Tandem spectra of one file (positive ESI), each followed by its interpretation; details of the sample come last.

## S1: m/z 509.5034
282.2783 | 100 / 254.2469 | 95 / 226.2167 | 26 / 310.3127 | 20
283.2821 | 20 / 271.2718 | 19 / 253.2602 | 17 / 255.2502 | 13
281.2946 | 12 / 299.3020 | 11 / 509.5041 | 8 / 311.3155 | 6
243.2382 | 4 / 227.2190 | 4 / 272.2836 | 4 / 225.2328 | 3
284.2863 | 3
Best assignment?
Ion formula C32H65N2O2+; adduct and structure open. A better scan would help confirm this. Retention time: 638 s.

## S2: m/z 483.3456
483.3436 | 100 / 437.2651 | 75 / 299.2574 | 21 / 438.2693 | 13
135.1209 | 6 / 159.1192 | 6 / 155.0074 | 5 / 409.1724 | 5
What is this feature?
Ion formula probably C29H48NaO4+. Another ion of the same compound would help confirm this. Retention time: 360 s.

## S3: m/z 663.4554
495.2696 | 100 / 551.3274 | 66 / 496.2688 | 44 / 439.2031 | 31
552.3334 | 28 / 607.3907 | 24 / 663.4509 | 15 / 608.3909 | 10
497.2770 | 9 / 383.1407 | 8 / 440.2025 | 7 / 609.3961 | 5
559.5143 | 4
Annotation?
Ion formula probably C42H64O4P+. Another ion of the same compound would help confirm this. Retention time: 685 s.

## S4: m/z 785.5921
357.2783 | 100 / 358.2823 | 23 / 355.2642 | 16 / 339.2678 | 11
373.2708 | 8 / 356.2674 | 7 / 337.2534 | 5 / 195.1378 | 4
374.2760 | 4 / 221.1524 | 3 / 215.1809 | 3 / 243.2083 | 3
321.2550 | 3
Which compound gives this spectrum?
Ion formula C48H81O8+; adduct and structure open. A better scan would help confirm this. Retention time: 363 s.

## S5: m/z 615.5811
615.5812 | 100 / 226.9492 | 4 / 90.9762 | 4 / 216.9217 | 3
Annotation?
Reads as inorganic or metal-containing ion. A better scan would help confirm this. Retention time: 700 s.

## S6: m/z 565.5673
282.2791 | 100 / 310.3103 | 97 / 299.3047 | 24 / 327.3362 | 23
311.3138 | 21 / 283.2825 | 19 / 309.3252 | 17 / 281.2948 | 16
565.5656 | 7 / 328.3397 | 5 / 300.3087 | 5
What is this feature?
Ion formula probably C36H73N2O2+. The call may need more than this one scan. Retention time: 582 s.

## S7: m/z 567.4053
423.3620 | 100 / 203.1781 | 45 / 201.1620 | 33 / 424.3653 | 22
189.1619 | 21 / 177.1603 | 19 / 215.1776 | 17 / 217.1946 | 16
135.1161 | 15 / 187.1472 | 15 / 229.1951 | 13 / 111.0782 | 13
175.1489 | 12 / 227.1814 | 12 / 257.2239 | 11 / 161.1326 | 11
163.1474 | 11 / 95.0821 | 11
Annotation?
Ion formula probably C36H55O5+. Retention time: 467 s.

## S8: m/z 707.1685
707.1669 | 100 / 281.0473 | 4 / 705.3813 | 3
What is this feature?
Reads as siloxane background ion. A better scan would help confirm this. Retention time: 574 s.

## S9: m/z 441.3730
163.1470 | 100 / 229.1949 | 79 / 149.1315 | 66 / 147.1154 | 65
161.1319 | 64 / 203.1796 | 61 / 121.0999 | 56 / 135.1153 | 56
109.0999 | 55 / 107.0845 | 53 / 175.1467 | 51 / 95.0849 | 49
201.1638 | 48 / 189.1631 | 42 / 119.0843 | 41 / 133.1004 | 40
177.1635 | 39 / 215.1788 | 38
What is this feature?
Ion formula C30H49O2+; adduct and structure open. Class: Prenol lipids. A better scan would help confirm this. Retention time: 438 s.
Peak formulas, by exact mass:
  95.0849 = C7H11+
  107.0845 = C8H11+
  109.0999 = C8H13+
  119.0843 = C9H11+
  121.0999 = C9H13+
  133.1004 = C10H13+
  135.1153 = C10H15+
  147.1154 = C11H15+
  149.1315 = C11H17+
  161.1319 = C12H17+
  163.1470 = C12H19+
  175.1467 = C13H19+
  177.1635 = C13H21+
  189.1631 = C14H21+
  215.1788 = C16H23+

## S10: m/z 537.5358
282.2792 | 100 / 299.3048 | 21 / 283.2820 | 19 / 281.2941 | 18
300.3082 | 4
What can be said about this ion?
Ion formula probably C34H69N2O2+. A better scan would help confirm this. Retention time: 685 s.

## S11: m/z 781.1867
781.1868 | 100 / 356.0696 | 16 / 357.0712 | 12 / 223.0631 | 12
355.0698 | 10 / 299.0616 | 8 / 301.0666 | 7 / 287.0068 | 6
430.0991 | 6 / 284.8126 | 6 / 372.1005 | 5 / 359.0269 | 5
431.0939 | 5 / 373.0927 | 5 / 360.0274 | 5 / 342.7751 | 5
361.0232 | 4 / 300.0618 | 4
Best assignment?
Reads as siloxane background ion. Retention time: 604 s.

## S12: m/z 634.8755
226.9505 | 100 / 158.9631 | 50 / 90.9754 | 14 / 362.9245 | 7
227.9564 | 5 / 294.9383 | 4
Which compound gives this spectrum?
Reads as inorganic or metal-containing ion. Retention time: 729 s.

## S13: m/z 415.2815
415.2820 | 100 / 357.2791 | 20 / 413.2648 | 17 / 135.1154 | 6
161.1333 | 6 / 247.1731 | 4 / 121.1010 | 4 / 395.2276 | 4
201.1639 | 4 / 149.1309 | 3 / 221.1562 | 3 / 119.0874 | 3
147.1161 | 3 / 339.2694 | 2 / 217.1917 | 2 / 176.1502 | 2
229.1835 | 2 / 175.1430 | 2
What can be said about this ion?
Small ions: 147.1161 C11H15+, 135.1154 C10H15+. No formula scored well. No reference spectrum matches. Retention time: 362 s.

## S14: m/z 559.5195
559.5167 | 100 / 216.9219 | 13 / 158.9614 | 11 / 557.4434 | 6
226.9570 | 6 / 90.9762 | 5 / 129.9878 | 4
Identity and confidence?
Reads as inorganic or metal-containing ion. A better scan would help confirm this. Retention time: 714 s.

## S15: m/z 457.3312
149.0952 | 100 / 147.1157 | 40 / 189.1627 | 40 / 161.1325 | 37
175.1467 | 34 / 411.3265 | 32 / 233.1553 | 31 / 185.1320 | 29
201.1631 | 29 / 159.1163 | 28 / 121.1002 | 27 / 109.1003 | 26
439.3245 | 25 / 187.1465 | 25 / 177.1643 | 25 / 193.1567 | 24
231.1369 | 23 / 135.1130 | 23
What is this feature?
Ion C29H45O4+, likely [M+H]+ of C29H44O4; structure open. Retention time: 381 s.
Peak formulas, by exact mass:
  109.1003 = C8H13+
  121.1002 = C9H13+
  147.1157 = C11H15+
  149.0952 = C10H13O+
  159.1163 = C12H15+
  175.1467 = C13H19+
  185.1320 = C14H17+
  187.1465 = C14H19+
  189.1627 = C14H21+
  193.1567 = C13H21O+
  201.1631 = C15H21+
  231.1369 = C15H19O2+
Structure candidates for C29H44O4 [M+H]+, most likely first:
  30-Norhederagenin, C=C1CCC2(C(=O)O)CCC3(C)C(=CCC4C5(C)CCC(O)C(C)(CO)C5CCC43C)C2C1 (0.14)
  none of these (0.86)

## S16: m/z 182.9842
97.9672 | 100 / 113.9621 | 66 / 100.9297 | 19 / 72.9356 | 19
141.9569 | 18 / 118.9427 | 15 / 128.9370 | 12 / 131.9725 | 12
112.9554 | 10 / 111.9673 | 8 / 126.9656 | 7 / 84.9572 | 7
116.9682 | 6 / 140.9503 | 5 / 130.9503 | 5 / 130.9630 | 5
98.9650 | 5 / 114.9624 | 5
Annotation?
Reads as inorganic or metal-containing ion. Retention time: 742 s.

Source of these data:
Organism or sample type: Mus musculus
Acquired on: maXis
Preparation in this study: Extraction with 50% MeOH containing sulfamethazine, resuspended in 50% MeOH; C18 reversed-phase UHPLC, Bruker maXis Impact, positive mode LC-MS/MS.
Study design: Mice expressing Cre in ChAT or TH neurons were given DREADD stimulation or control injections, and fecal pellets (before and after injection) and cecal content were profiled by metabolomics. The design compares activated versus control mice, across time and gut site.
Material: fecal pellet
Treatment: DREADD stimulation
Extract: 50% methanol
Time: pre-injection day 1
Genotype: ChAT-Cre
Method: C18 UHPLC maXis positive
Latitude and longitude as deposited: 34.15 N, 118.14 W
Study: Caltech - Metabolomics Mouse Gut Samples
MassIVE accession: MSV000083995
